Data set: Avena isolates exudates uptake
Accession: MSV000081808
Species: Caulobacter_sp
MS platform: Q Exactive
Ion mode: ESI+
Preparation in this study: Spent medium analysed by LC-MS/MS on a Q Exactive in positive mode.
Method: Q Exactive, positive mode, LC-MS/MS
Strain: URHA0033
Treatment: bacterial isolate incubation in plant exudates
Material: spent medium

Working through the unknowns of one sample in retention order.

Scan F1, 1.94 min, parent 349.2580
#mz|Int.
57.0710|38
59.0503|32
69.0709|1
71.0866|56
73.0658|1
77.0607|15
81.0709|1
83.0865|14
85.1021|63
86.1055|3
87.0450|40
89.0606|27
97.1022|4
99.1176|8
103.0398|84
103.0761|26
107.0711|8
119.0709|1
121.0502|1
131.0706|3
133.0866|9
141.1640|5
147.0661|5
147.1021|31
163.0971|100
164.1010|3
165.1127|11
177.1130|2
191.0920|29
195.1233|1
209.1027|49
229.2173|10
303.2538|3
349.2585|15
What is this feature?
Reads as magnesium adduct ion (MgC18H35N3O2+). (p = 0.54)

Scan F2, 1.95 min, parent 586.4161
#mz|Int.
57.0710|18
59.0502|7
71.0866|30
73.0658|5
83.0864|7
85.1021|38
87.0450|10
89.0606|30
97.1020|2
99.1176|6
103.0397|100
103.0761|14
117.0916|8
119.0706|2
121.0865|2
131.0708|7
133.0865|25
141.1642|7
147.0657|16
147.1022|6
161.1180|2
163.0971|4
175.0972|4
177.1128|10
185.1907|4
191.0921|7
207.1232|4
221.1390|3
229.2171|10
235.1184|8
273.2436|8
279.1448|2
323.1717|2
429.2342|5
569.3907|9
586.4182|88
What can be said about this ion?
Small ions: 147.1022 C7H15O3+, 141.1642 C10H21+, 133.0865 C6H13O3+, 131.0708 C6H11O3+, 117.0916 C6H13O2+, 103.0761 C5H11O2+, 103.0397 C4H7O3+, 99.1176 C7H15+, 89.0606 C4H9O2+, 87.0450 C4H7O2+, 85.1021 C6H13+, 83.0864 C6H11+, 73.0658 C4H9O+. Often a marker: 133.0865 (polyethylene glycol unit), 89.0606 (polyethylene glycol unit); isomers are possible. Formula: undetermined. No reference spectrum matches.

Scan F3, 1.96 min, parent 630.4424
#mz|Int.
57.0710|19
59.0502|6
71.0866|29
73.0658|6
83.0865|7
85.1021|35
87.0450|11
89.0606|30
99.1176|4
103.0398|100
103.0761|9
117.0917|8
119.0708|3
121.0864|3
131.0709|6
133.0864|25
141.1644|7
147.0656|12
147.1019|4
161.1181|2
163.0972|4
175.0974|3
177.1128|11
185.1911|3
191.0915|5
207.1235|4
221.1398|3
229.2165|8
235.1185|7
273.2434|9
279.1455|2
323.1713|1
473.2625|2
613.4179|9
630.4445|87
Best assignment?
Small ions: 141.1644 C10H21+, 133.0864 C6H13O3+, 131.0709 C6H11O3+, 117.0917 C6H13O2+, 103.0761 C5H11O2+, 103.0398 C4H7O3+, 89.0606 C4H9O2+, 87.0450 C4H7O2+, 85.1021 C6H13+, 83.0865 C6H11+, 73.0658 C4H9O+. Often a marker: 133.0864 (polyethylene glycol unit), 89.0606 (polyethylene glycol unit); isomers are possible. Formula: undetermined. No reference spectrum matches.

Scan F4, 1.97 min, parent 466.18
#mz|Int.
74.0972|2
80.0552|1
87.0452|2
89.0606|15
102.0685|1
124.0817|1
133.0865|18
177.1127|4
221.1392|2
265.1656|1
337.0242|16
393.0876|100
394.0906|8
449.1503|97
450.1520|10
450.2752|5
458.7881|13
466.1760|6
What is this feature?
Small ions: 133.0865 C6H13O3+, 89.0606 C4H9O2+. Often a marker: 133.0865 (polyethylene glycol unit); isomers are possible. Formula: undetermined. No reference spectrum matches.

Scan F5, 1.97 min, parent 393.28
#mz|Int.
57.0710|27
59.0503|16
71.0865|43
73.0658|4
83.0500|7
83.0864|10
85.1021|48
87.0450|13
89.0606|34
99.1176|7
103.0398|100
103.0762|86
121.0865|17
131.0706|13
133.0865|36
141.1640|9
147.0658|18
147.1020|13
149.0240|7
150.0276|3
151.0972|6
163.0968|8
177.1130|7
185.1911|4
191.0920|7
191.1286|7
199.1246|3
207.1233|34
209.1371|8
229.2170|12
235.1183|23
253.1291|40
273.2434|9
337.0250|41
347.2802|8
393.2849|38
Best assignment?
Small ions: 151.0972 C6H15O4+, 147.1020 C7H15O3+, 147.0658 C6H11O4+, 141.1640 C10H21+, 133.0865 C6H13O3+, 131.0706 C6H11O3+, 121.0865 C5H13O3+, 103.0762 C5H11O2+, 103.0398 C4H7O3+, 99.1176 C7H15+, 89.0606 C4H9O2+, 87.0450 C4H7O2+, 85.1021 C6H13+, 83.0864 C6H11+, 83.0500 C5H7O+. Often a marker: 133.0865 (polyethylene glycol unit), 89.0606 (polyethylene glycol unit); isomers are possible. Formula: undetermined. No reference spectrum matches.

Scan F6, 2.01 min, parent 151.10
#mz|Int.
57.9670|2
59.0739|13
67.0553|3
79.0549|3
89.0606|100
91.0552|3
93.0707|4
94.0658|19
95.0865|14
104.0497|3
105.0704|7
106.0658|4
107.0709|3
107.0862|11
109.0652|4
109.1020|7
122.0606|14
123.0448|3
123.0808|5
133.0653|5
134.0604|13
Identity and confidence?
Small ions: 123.0808 C8H11O+, 122.0606 C7H8NO+, 109.1020 C8H13+, 107.0862 C8H11+, 105.0704 C8H9+, 95.0865 C7H11+, 94.0658 C6H8N+. Formula: undetermined. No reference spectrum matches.

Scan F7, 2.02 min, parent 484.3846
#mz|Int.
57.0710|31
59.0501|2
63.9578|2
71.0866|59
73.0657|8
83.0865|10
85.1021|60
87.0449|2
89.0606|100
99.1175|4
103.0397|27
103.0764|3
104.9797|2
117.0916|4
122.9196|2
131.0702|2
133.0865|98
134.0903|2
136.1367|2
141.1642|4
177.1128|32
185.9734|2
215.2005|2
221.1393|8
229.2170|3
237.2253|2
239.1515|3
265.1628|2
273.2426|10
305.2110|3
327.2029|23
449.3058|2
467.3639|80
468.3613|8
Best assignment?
Small ions: 133.0865 C6H13O3+, 103.0397 C4H7O3+, 89.0606 C4H9O2+, 85.1021 C6H13+, 83.0865 C6H11+, 73.0657 C4H9O+. Often a marker: 133.0865 (polyethylene glycol unit), 89.0606 (polyethylene glycol unit); isomers are possible. Formula: undetermined. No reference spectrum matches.

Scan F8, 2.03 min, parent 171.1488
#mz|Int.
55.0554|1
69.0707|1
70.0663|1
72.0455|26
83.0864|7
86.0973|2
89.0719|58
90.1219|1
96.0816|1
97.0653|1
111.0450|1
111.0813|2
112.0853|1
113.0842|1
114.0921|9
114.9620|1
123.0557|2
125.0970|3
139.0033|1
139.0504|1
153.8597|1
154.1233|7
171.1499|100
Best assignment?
Small ions: 154.1233 C9H16NO+, 125.0970 C8H13O+, 114.0921 C6H12NO+, 89.0719 C3H9N2O+, 83.0864 C6H11+. Formula: undetermined. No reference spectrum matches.

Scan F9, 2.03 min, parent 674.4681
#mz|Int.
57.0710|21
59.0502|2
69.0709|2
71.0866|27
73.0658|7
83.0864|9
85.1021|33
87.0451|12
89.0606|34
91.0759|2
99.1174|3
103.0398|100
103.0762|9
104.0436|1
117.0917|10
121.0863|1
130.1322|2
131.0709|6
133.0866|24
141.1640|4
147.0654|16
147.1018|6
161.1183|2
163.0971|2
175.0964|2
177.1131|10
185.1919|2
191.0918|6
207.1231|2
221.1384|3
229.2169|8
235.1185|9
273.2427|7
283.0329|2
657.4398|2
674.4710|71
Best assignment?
Small ions: 133.0866 C6H13O3+, 131.0709 C6H11O3+, 117.0917 C6H13O2+, 103.0762 C5H11O2+, 103.0398 C4H7O3+, 89.0606 C4H9O2+, 87.0451 C4H7O2+, 85.1021 C6H13+, 83.0864 C6H11+, 73.0658 C4H9O+. Often a marker: 133.0866 (polyethylene glycol unit), 89.0606 (polyethylene glycol unit); isomers are possible. Formula: undetermined. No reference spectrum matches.

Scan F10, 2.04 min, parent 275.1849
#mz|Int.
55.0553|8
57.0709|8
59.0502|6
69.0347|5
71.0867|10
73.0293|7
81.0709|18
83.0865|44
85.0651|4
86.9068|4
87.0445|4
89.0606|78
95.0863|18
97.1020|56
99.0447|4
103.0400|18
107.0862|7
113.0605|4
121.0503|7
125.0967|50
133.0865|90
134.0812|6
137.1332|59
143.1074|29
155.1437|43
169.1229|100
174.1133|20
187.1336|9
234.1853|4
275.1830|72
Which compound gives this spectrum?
Small ions: 169.1229 C10H17O2+, 155.1437 C10H19O+, 143.1074 C8H15O2+, 137.1332 C10H17+, 133.0865 C6H13O3+, 125.0967 C8H13O+, 107.0862 C8H11+, 103.0400 C4H7O3+, 97.1020 C7H13+, 95.0863 C7H11+, 89.0606 C4H9O2+, 83.0865 C6H11+, 81.0709 C6H9+, 73.0293 C3H5O2+. Often a marker: 133.0865 (polyethylene glycol unit), 89.0606 (polyethylene glycol unit); isomers are possible. Formula: undetermined. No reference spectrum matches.

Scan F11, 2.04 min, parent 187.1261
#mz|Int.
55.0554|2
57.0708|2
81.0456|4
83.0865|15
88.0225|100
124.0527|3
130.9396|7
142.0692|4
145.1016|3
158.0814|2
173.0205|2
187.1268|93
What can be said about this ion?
Small ions: 83.0865 C6H11+. Formula: undetermined. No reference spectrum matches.

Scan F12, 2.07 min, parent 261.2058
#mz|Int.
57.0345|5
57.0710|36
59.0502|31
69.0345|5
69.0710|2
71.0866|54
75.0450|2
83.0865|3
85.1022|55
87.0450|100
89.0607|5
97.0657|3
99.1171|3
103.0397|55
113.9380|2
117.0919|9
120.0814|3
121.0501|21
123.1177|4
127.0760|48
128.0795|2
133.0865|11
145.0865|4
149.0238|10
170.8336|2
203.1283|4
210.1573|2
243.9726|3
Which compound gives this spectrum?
Small ions: 133.0865 C6H13O3+, 121.0501 C4H9O4+, 117.0919 C6H13O2+, 103.0397 C4H7O3+, 89.0607 C4H9O2+, 87.0450 C4H7O2+, 85.1022 C6H13+. Formula: undetermined. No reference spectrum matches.

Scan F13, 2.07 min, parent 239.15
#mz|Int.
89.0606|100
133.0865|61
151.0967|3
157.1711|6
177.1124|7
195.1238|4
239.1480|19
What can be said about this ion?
Small ions: 133.0865 C6H13O3+, 89.0606 C4H9O2+. Often a marker: 133.0865 (polyethylene glycol unit), 89.0606 (polyethylene glycol unit); isomers are possible. Formula: undetermined. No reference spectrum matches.

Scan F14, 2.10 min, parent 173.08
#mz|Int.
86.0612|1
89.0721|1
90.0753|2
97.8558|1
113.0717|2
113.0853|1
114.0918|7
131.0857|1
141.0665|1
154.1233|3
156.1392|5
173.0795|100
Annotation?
Small ions: 141.0665 C6H9N2O2+, 113.0717 C5H9N2O+. Formula: undetermined. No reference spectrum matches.

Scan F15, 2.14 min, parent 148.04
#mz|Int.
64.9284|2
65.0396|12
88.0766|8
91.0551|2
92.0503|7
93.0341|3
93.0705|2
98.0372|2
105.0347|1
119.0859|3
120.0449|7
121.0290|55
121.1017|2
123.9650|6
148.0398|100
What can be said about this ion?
Small ions: 92.0503 C6H6N+. Formula: undetermined. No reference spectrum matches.
